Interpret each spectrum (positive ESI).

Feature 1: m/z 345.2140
{"data": [[187.1081, 1000, "C8H15N2O3+"], [86.0966, 583, "C5H12N+"], [72.0811, 497, "C4H10N+"], [186.1241, 376, "C8H16N3O2+"], [116.0708, 311, "C5H10NO2+"], [185.0813, 284, "C9H13O4+"], [200.1400, 226, "C9H18N3O2+"], [215.1028, 190, "C9H15N2O4+"], [201.1238, 189, "C9H17N2O3+"], [142.0865, 150, "C7H12NO2+"], [89.0598, 146, "C4H9O2+"], [127.0869, 143, "C6H11N2O+"], [84.0810, 129, "C5H10N+"], [143.1180, 127, "C7H15N2O+"], [169.0971, 127, "C8H13N2O2+"], [132.1023, 124, "C6H14NO2+"], [141.1027, 111, "C7H13N2O+"], [228.1346, 100, "C10H18N3O3+"], [153.0551, 94, "C8H9O3+"], [214.1194, 88, "C9H16N3O3+"], [133.0865, 87, "C6H13O3+"], [88.0396, 77, "C3H6NO2+"], [70.0656, 77, "C4H8N+"], [183.1136, 70, "C9H15N2O2+"], [171.1131, 66, "C8H15N2O2+"], [130.0867, 59, "C6H12NO2+"], [203.0823, 52], [128.0712, 50, "C6H10NO2+"], [155.1182, 46, "C8H15N2O+"], [329.0887, 45], [253.1554, 38], [188.1118, 36], [213.1604, 35], [98.0239, 33], [118.0864, 33], [87.0444, 33]]}
Annotation: C15H29N4O5+; most likely C15H28N4O5 as [M+H]+. No structure assigned. Retention 132 s.
Candidates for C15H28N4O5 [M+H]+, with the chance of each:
Val-Asn-Ile, CCC(C)C(NC(=O)C(CC(N)=O)NC(=O)C(N)C(C)C)C(=O)O (0.19)
Val-Asn-Leu, CC(C)CC(NC(=O)C(CC(N)=O)NC(=O)C(N)C(C)C)C(=O)O (0.05)
not listed (0.76)

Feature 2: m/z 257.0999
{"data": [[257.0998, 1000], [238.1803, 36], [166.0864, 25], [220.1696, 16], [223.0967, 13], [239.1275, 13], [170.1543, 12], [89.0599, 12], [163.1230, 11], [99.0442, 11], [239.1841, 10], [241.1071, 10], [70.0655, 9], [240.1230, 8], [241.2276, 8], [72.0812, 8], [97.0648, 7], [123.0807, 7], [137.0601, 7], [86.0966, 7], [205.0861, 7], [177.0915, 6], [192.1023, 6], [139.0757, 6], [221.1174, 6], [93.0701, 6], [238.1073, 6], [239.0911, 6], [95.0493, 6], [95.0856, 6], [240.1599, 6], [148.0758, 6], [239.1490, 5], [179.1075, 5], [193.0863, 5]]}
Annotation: Fragments with one fitting formula: 99.0442 C5H7O2+, 97.0648 C6H9O+, 95.0856 C7H11+, 95.0493 C6H7O+, 93.0701 C7H9+, 89.0599 C4H9O2+, 86.0966 C5H12N+, 72.0812 C4H10N+, 70.0655 C4H8N+. Often a marker: 89.0599 (polyethylene glycol unit), 86.0966 (leucine or isoleucine immonium), 70.0655 (proline immonium); isomers are possible. Retention 132 s.

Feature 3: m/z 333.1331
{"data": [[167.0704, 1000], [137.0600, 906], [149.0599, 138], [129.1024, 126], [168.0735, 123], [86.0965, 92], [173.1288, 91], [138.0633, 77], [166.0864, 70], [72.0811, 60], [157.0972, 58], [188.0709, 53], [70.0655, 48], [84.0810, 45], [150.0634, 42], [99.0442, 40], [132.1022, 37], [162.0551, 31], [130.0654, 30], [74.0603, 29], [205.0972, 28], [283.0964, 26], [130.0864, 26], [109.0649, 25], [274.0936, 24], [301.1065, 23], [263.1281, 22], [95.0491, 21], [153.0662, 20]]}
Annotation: The ion at 167.0704 would be the monomer if this is a proton-bound dimer. Fragments with one fitting formula: 173.1288 C8H17N2O2+, 157.0972 C7H13N2O2+, 129.1024 C6H13N2O+, 86.0965 C5H12N+, 72.0811 C4H10N+. Retention 133 s.

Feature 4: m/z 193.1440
{"data": [[59.0496, 1000, "C3H7O+"], [142.0946, 157], [135.0442, 136], [98.0682, 90], [97.0649, 80, "C6H9O+"], [57.0340, 69, "C3H5O+"], [58.0656, 50], [89.0598, 41, "C4H9O2+"], [123.0807, 39], [135.0807, 38], [117.0911, 35], [60.0530, 29], [141.0913, 28], [133.1015, 26], [70.0655, 25], [96.0889, 25], [133.0651, 24], [124.0841, 24], [107.9600, 23], [177.0552, 21], [105.0701, 21], [134.0966, 20]]}
Annotation: C9H21O4+; most likely C9H20O4 as [M+H]+. No structure assigned. Class: Organooxygen compounds. Retention 133 s.

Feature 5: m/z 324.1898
{"data": [[324.1899, 1000, "C14H27N3NaO4+ precursor"], [225.1211, 353, "C9H18N2NaO3+"], [211.1057, 243, "C8H16N2NaO3+"], [84.0809, 196, "C5H10N+"], [211.0690, 178, "C7H12N2NaO4+"], [130.0866, 172, "C6H12NO2+"], [70.0654, 117, "C4H8N+"], [116.0708, 108, "C5H10NO2+"], [87.0440, 85, "C4H7O2+"], [86.0966, 72, "C5H12N+"], [108.0809, 69, "C7H10N+"], [306.1702, 63], [181.1336, 59, "C10H17N2O+"], [72.0810, 57, "C4H10N+"], [307.1658, 56], [280.1657, 52], [140.0686, 49, "C5H11NNaO2+"], [154.0839, 46, "C6H13NNaO2+"], [129.1022, 44, "C6H13N2O+"], [95.0857, 44, "C7H11+"], [91.8926, 43], [120.0808, 43, "C8H10N+"], [151.0755, 43, "C9H11O2+"], [175.0965, 42, "C8H15O4+"], [183.1495, 41, "C10H19N2O+"], [147.0919, 41, "C9H11N2+"], [314.9809, 39], [181.0860, 38, "C10H13O3+"], [164.0702, 38, "C9H10NO2+"], [71.0494, 37, "C4H7O+"], [99.0441, 37, "C5H7O2+"], [167.0705, 36, "C9H11O3+"], [127.0388, 36, "C6H7O3+"], [82.0652, 35, "C5H8N+"], [143.1076, 35, "C8H15O2+"], [85.0286, 34, "C4H5O2+"]]}
Annotation: Ion formula probably C14H27N3NaO4+. Retention 133 s.
Candidates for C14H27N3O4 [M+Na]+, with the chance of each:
Ala-Ile-Val, CCC(C)C(NC(=O)C(C)N)C(=O)NC(C(=O)O)C(C)C (0.06)
Leu-Val-Ala, CC(C)CC(N)C(=O)NC(C(=O)NC(C)C(=O)O)C(C)C (0.06)
Ile-Leu-Gly, CCC(C)C(N)C(=O)NC(CC(C)C)C(=O)NCC(=O)O (0.04)
CCC(C)C(NC(=O)C(CCN)NC(=O)C(C)C)C(=O)O (in silico) (0.03)
not listed (0.81)

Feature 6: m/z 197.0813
{"data": [[151.0392, 1000, "C8H7O3+"], [179.0705, 308, "C10H11O3+"], [73.0287, 296, "C3H5O2+"], [125.0600, 294, "C7H9O2+"], [197.0813, 100, "C10H13O4+ precursor"], [152.0425, 86], [151.0755, 40], [180.0739, 33], [126.0633, 30], [55.0184, 29], [149.0599, 21]]}
Annotation: [M+H]+ of C10H12O4; best candidate, uncertain: beta-Hydroxypropiovanillone, COc1cc(C(=O)CCO)ccc1O. Class: Organooxygen compounds. Retention 134 s.
Candidates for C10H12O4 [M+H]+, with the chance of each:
beta-Hydroxypropiovanillone, COc1cc(C(=O)CCO)ccc1O (0.57)
3-hydroxy-1-(3-hydroxy-4-methoxyphenyl)propan-1-one, COc1ccc(C(=O)CCO)cc1O (0.03)
not listed (0.40)

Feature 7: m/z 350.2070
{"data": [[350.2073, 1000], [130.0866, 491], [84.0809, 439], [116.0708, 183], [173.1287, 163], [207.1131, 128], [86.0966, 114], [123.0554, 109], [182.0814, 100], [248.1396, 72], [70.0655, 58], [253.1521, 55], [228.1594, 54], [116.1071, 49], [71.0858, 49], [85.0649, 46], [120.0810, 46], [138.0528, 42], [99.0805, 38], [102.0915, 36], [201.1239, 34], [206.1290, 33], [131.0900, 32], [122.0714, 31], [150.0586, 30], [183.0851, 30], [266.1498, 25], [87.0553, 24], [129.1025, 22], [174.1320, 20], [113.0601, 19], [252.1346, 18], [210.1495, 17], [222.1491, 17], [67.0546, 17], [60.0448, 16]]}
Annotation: Fragments with one fitting formula: 173.1287 C8H17N2O2+, 130.0866 C6H12NO2+, 123.0554 C6H7N2O+, 122.0714 C6H8N3+, 120.0810 C8H10N+, 116.1071 C6H14NO+, 116.0708 C5H10NO2+, 102.0915 C5H12NO+, 99.0805 C6H11O+, 86.0966 C5H12N+, 85.0649 C5H9O+, 84.0809 C5H10N+, 71.0858 C5H11+, 70.0655 C4H8N+. Often a marker: 86.0966 (leucine or isoleucine immonium), 84.0809 (lysine or pipecolate immonium); isomers are possible. Formula candidates: C18H28N3O4+, score 0.27. Retention 134 s.

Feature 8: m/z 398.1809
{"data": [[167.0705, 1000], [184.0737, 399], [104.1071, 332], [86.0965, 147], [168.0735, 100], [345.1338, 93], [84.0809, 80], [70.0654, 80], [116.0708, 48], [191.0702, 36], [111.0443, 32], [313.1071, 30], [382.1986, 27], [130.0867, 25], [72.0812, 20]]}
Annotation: Fragments with one fitting formula: 104.1071 C5H14NO+, 86.0965 C5H12N+, 84.0809 C5H10N+, 70.0654 C4H8N+. Often a marker: 104.1071 (choline); isomers are possible. Retention 134 s.

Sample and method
Organism: Homo sapiens
Instrument: Q Exactive
Study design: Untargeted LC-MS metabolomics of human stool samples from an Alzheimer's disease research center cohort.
Run details: material: stool
Data set: U19 Stanford ADRC Samples
Repository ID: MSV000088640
